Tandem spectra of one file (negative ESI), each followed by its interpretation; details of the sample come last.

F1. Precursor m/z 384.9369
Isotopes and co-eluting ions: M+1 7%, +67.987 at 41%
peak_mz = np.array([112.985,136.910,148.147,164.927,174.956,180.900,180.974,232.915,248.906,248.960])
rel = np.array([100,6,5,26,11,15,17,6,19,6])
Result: Reads as inorganic or metal-containing ion. RT = 73 s CE 25.

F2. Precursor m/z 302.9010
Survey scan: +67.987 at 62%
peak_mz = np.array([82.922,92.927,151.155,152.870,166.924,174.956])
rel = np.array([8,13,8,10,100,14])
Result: Reads as inorganic or metal-containing ion. RT = 73 s CE 25.

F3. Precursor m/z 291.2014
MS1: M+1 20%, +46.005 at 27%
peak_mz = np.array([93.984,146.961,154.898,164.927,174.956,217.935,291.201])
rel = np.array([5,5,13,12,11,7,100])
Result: Reads as inorganic or metal-containing ion. RT = 73 s CE 25.

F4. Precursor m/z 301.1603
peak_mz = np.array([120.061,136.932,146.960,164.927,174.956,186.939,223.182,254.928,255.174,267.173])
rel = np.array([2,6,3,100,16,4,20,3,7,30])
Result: C14H25N2O3S-; most likely C14H26N2O3S as [M-H]-. No structure assigned. Much of the strong signal is not assigned to this ion. The spectrum may be mixed. RT = 73 s CE 25.

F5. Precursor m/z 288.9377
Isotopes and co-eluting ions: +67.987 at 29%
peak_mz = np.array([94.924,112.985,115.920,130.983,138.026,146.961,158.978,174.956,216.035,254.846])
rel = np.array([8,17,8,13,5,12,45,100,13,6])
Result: Reads as inorganic or metal-containing ion. RT = 73 s CE 25.

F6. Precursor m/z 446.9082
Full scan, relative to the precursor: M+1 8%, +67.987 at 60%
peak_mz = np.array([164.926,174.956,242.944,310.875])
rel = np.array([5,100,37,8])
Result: Reads as inorganic or metal-containing ion. RT = 74 s CE 25.

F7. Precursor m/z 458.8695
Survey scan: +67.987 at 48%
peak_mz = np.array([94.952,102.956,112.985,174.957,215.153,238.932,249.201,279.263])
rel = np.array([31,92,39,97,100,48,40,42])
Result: Reads as inorganic or metal-containing ion. RT = 74 s CE 25.

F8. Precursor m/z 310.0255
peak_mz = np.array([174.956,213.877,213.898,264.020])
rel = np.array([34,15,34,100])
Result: Reads as inorganic or metal-containing ion. RT = 74 s CE 25.

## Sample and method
Organism or sample type: Homo sapiens
MS platform: ABI Sciex 6600 TripleTOF
Study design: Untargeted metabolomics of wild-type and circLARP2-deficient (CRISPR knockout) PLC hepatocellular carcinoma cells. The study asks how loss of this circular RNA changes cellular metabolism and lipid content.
Material: Cultured cells
Strain: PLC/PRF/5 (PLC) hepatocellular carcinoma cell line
Genotype: circLARP2 knockout
Sample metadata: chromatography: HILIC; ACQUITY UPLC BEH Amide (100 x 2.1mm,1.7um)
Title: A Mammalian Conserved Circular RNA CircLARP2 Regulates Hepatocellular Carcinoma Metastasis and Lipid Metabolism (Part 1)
